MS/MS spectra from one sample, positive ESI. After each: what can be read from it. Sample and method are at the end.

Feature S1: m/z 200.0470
{"mzs": [154.0415, 118.0653, 119.0730, 155.0451, 200.0469, 114.8934], "intensities": [100.0, 10.1, 9.9, 8.3, 7.2, 4.0], "ann": ["C8H9ClN+", "C8H8N+", "", "", "C9H11ClNO2+ precursor", ""]}
Result: Likely Fenclonine, NC(Cc1ccc(Cl)cc1)C(=O)O or a close isomer (C9H10ClNO2, [M+H]+). Class: Carboxylic acids and derivatives. Confidence 0.77. Retention time: 7.1 min. Energy setting: 40.
Ranked candidates for C9H10ClNO2 [M+H]+: Fenclonine, NC(Cc1ccc(Cl)cc1)C(=O)O (46%); none of these (54%)

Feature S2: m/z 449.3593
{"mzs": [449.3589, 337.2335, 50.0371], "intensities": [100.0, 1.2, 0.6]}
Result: Composition C26H50NaO4+; not identified further. This scan alone may not settle the call. Retention time: 7.1 min. Energy setting: 40.

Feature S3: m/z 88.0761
{"mzs": [88.0764, 72.0449, 70.0656, 55.0546, 53.0028, 60.0448], "intensities": [100.0, 20.6, 12.7, 4.2, 4.1, 3.8], "ann": ["C4H10NO+ precursor", "C3H6NO+", "C4H8N+", "", "", "C2H6NO+"]}
Result: C4H10NO+; most likely C4H9NO as [M+H]+. No structure assigned. Confidence 0.88. The spectrum may be mixed. Retention time: 7.1 min. Energy setting: 40.
Ranked candidates for C4H9NO [M+H]+: Butyramide, CCCC(N)=O (18%); Dimethylacetamide, CC(=O)N(C)C (15%); Isobutyramide, CC(C)C(N)=O (6%); 3-aminobut-3-en-1-ol, C=C(N)CCO (6%); none of these (55%)

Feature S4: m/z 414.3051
{"mzs": [119.0855, 89.0600, 147.1013, 59.0497, 205.1428, 397.2788, 87.0443, 263.1846, 91.0552, 165.0891], "intensities": [100.0, 81.4, 42.3, 24.6, 19.8, 14.1, 6.8, 4.8, 4.7, 4.3], "ann": ["C9H11+", "C4H9O2+", "C7H15O3+", "C3H7O+", "C10H21O4+", "C19H41O8+", "C4H7O2+", "", "C7H7+", ""]}
Result: C19H44NO8+; most likely C19H40O8 as [M+NH4]+. No structure assigned. Confidence 0.77. Retention time: 7.1 min. Energy setting: 40.

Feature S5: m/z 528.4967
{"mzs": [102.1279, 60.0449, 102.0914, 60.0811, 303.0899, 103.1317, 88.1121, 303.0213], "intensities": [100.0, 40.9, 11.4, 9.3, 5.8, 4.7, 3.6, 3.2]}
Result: Small ions: 102.1279 C6H16N+, 102.0914 C5H12NO+, 60.0811 C3H10N+, 60.0449 C2H6NO+. Ranked ion formulas (unconfirmed): C32H66NO4+ 0.69. Retention time: 7.1 min. Energy setting: 40.

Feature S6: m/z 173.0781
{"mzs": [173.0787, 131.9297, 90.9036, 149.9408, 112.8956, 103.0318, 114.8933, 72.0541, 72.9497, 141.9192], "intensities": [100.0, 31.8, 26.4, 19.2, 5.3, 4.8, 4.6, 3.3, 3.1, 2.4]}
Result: Reads as inorganic or metal-containing ion. Confidence 0.80. Retention time: 7.1 min. Energy setting: 40.

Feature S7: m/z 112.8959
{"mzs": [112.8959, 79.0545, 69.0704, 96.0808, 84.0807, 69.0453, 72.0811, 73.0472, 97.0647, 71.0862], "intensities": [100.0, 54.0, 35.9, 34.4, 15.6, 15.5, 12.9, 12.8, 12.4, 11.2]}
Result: No annotation. Retention time: 7.1 min. Energy setting: 40.

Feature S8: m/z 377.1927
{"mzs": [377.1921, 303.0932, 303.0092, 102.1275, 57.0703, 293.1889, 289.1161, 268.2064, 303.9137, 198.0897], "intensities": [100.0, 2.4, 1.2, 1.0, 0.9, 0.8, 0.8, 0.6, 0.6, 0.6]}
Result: Composition C16H34KO7+; not identified further. Another ion of the same compound would help confirm this. Retention time: 7.1 min. Energy setting: 40.

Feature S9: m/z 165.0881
{"mzs": [165.0884, 80.9481, 120.0805, 69.0451, 98.0713, 138.0774, 82.0401, 68.0247, 136.0612, 123.0660], "intensities": [100.0, 19.3, 16.8, 12.9, 12.2, 11.7, 9.8, 9.1, 8.3, 6.6], "ann": ["C6H9N6+ precursor", "", "", "C3H5N2+", "C4H8N3+", "C5H8N5+", "C3H4N3+", "", "C5H6N5+", "C5H7N4+"]}
Result: Tentative composition C6H9N6+. The call may need more than this one scan. Confidence 0.83. Retention time: 7.1 min. Energy setting: 40.

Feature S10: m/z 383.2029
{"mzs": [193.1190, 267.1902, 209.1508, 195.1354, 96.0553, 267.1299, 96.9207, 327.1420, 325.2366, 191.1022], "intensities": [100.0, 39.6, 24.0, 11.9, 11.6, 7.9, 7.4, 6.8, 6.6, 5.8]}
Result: Small ions: 96.0553 C4H6N3+. Retention time: 7.1 min. Energy setting: 40.

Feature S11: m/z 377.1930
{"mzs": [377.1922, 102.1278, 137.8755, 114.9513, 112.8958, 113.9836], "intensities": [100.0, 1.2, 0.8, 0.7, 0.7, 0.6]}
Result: Composition C16H34KO7+; not identified further. Another ion of the same compound would help confirm this. Retention time: 7.1 min. Energy setting: 40.

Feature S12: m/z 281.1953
{"mzs": [69.0703, 83.0858, 55.0547, 265.2517, 97.1013, 57.0704, 247.2412, 95.0857, 81.0702, 67.0547], "intensities": [100.0, 76.1, 63.2, 59.3, 57.5, 53.9, 53.1, 48.7, 48.7, 29.8], "ann": ["C5H9+", "C6H11+", "C4H7+", "", "C7H13+", "C4H9+", "", "C7H11+", "C6H9+", "C5H7+"]}
Result: Tentative composition C13H29O6+. Confidence 0.65. The spectrum may be mixed. Retention time: 7.1 min. Energy setting: 40.

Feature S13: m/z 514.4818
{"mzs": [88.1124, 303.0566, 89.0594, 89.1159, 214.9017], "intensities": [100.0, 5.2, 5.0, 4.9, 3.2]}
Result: Tentative composition C31H64NO4+. This scan alone may not settle the call. Confidence 0.80. Retention time: 7.1 min. Energy setting: 40.

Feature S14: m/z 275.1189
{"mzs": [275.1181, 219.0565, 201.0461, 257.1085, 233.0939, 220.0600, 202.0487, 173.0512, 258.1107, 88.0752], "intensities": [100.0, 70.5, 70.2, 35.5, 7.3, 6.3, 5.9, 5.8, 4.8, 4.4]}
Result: Mass differences fit H2O to 257.1085, C4H8 to 219.0565. Ranked ion formulas (unconfirmed): C16H20O2P+ 0.96. Retention time: 7.1 min. Energy setting: 40.

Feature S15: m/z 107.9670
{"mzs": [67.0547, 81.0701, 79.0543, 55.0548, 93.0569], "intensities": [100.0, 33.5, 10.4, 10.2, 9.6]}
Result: Unassigned. Retention time: 7.1 min. Energy setting: 40.

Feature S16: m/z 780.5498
{"mzs": [146.9814, 86.0967, 81.0702, 67.0546, 597.4832, 95.0857, 69.0703, 55.0548, 71.0732, 780.5552], "intensities": [100.0, 68.2, 21.5, 20.5, 20.0, 16.6, 16.3, 15.9, 14.2, 12.8], "ann": ["C2H5NaO4P+", "C5H12N+", "C6H9+", "C5H7+", "", "C7H11+", "C5H9+", "C4H7+", "", "C42H80NNaO8P+ precursor"]}
Result: C42H80NNaO8P+; most likely C42H80NO8P as [M+Na]+. No structure assigned. Class: Glycerophospholipids. Confidence 0.90. Retention time: 7.1 min. Energy setting: 40.

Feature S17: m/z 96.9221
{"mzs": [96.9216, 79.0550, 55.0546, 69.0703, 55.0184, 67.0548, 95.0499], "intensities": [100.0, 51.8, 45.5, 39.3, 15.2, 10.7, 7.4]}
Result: Not annotated. Retention time: 7.1 min. Energy setting: 40.

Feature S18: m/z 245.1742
{"mzs": [203.1269, 121.1010, 139.1114, 93.0702, 95.0858, 81.0701, 133.1013, 67.0547, 147.1160, 69.0704], "intensities": [100.0, 43.6, 35.1, 33.2, 32.2, 30.9, 27.4, 23.0, 23.0, 22.6], "ann": ["", "C9H13+", "C9H15O+", "C7H9+", "C7H11+", "C6H9+", "C10H13+", "C5H7+", "C11H15+", "C5H9+"]}
Result: C13H25O4+; most likely C13H24O4 as [M+H]+. No structure assigned. Confidence 0.93. The spectrum may be mixed. Retention time: 7.1 min. Energy setting: 40.

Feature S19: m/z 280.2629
{"mzs": [280.2626, 263.2362, 95.0857, 81.0702, 69.0703, 245.2257, 55.0548, 83.0858, 67.0547, 109.1013], "intensities": [100.0, 63.9, 45.4, 45.3, 40.6, 37.4, 33.4, 31.1, 30.1, 27.6], "ann": ["C18H34NO+ precursor", "", "C7H11+", "C6H9+", "C5H9+", "C18H29+", "C4H7+", "C6H11+", "C5H7+", "C8H13+"]}
Result: Composition C18H34NO+; not identified further. Class: Fatty Acyls. Confidence 1.00. Retention time: 7.1 min. Energy setting: 40.

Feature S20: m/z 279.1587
{"mzs": [263.2361, 149.0231, 95.0858, 81.0702, 245.2256, 69.0704, 83.0859, 67.0547, 55.0548, 109.1013], "intensities": [100.0, 68.8, 66.8, 64.6, 58.6, 56.1, 42.6, 40.7, 40.3, 36.0], "ann": ["", "C8H5O3+", "C7H11+", "C6H9+", "", "C5H9+", "C6H11+", "C5H7+", "C4H7+", "C8H13+"]}
Result: C16H23O4+; most likely C16H22O4 as [M+H]+. No structure assigned. Class: Benzene and substituted derivatives. Confidence 0.98. Retention time: 7.1 min. Energy setting: 40.
Ranked candidates for C16H22O4 [M+H]+: Dibutyl phthalate, CCCCOC(=O)c1ccccc1C(=O)OCCCC (30%); Diisobutyl phthalate, CC(C)COC(=O)c1ccccc1C(=O)OCC(C)C (11%); none of these (59%)

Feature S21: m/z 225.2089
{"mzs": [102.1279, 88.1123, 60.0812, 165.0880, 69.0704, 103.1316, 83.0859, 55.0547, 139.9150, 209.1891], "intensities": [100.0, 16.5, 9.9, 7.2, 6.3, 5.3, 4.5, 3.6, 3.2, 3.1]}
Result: Small ions: 102.1279 C6H16N+, 88.1123 C5H14N+, 60.0812 C3H10N+. Retention time: 7.1 min. Energy setting: 40.

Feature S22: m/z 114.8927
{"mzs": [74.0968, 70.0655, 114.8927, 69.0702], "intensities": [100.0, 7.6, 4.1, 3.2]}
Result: No confident match or formula. Retention time: 7.1 min. Energy setting: 40.

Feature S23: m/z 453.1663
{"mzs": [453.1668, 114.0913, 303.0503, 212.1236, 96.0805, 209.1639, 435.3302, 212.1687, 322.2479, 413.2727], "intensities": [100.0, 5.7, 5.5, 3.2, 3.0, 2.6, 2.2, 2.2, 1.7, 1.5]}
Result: Tentative composition C24H30KO6+. Another ion of the same compound would help confirm this. Retention time: 7.1 min. Energy setting: 40.

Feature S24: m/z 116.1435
{"mzs": [74.0968, 116.1434, 70.0656, 75.1004], "intensities": [100.0, 83.1, 4.7, 4.5], "ann": ["C4H12N+", "C7H18N+ precursor", "", ""]}
Result: C7H18N+; most likely C7H17N as [M+H]+. No structure assigned. Class: Organonitrogen compounds. Confidence 0.89. Retention time: 7.1 min. Energy setting: 40.
Ranked candidates for C7H17N [M+H]+: Butylisopropylamine, CCCCNC(C)C (17%); methanidyl(dipropyl)azanium, [CH2-][NH+](CCC)CCC (3%); none of these (80%)

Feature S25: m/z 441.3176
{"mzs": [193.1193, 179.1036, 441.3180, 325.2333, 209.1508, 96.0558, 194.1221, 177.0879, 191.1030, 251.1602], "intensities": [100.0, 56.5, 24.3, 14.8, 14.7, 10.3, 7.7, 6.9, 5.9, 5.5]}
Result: Small ions: 96.0558 C4H6N3+. Ranked ion formulas (unconfirmed): C21H41N6O4+ 0.10. Retention time: 7.1 min. Energy setting: 40.

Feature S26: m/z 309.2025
{"mzs": [179.1036, 193.1192, 309.2023, 177.0878, 69.0703, 293.2825, 83.0858, 55.0548, 57.0704, 97.1014], "intensities": [100.0, 70.3, 50.8, 46.7, 25.3, 22.7, 20.5, 19.2, 17.5, 16.4], "ann": ["C9H16NaO2+", "C10H18NaO2+", "C16H30NaO4+ precursor", "C9H14NaO2+", "C5H9+", "", "C6H11+", "C4H7+", "C4H9+", "C7H13+"]}
Result: Tentative composition C16H30NaO4+. The call may need more than this one scan. Confidence 0.57. Retention time: 7.1 min. Energy setting: 40.

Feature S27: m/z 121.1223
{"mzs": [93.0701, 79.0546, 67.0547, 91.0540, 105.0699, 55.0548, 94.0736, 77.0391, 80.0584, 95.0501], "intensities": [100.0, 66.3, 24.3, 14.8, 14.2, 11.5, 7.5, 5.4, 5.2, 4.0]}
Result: No annotation. Retention time: 7.1 min. Energy setting: 40.

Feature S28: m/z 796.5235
{"mzs": [86.0967, 162.9551, 737.4449, 71.0735, 796.5270, 184.0736, 738.4513, 56.0502, 146.9817, 67.0546], "intensities": [100.0, 97.8, 22.3, 20.1, 14.2, 8.8, 8.2, 6.6, 6.1, 5.8], "ann": ["C5H12N+", "C2H5KO4P+", "", "", "C42H80KNO8P+ precursor", "", "", "C3H6N+", "", "C5H7+"]}
Result: Likely the lipid PC 34:2 (C42H80NO8P, [M+K]+). Another ion of the same compound would help confirm this. Confidence 0.89. Retention time: 7.1 min. Energy setting: 40.

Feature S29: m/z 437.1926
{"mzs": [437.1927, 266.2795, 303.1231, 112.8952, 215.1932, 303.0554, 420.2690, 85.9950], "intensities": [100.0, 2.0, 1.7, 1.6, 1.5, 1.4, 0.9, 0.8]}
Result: Composition C24H30NaO6+; not identified further. Another ion of the same compound would help confirm this. Retention time: 7.1 min. Energy setting: 40.

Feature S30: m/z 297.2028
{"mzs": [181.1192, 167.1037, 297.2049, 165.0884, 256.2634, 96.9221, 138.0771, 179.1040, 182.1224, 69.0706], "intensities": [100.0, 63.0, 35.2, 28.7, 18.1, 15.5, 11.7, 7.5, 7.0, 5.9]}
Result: Small ions: 138.0771 C5H8N5+. Ranked ion formulas (unconfirmed): C13H25N6O2+ 0.26. Retention time: 7.1 min. Energy setting: 40.

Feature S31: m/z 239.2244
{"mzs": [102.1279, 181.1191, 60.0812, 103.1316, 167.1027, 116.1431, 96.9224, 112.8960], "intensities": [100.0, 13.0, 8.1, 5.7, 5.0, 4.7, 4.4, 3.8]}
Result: Small ions: 102.1279 C6H16N+, 60.0812 C3H10N+. Retention time: 7.1 min. Energy setting: 40.

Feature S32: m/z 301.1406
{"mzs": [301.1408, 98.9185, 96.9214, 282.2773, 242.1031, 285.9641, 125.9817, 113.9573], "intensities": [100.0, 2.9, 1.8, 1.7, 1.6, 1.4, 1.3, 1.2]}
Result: Composition C16H22NaO4+; not identified further. Another ion of the same compound would help confirm this. Retention time: 7.1 min. Energy setting: 40.

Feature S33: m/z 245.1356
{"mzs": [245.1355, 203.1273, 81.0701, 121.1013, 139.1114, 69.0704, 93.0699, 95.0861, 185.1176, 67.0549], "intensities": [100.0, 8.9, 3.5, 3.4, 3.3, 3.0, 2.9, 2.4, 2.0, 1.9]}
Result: Small ions: 121.1013 C9H13+, 95.0861 C7H11+, 93.0699 C7H9+, 81.0701 C6H9+, 69.0704 C5H9+. Ranked ion formulas (unconfirmed): C10H22NaO5+ 0.25. Retention time: 7.1 min. Energy setting: 40.

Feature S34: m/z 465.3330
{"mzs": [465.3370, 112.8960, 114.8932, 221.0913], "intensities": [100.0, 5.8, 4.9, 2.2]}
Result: Composition C26H50KO4+; not identified further. Another ion of the same compound would help confirm this. Retention time: 7.1 min. Energy setting: 40.

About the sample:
Organism: Homo sapiens
MS platform: Thermo Q Exactive HF-X Orbitrap
Sample: method: positive ion mode; strain: SNU-668 Erastin-resistant; genotype: non-targeting control shRNA; material: gastric cancer cells; chromatography: Reversed phase; ACQUITY UPLC HSS T3 (100 x 2.1 mm, 1.8 µm); treatment: Control
Project: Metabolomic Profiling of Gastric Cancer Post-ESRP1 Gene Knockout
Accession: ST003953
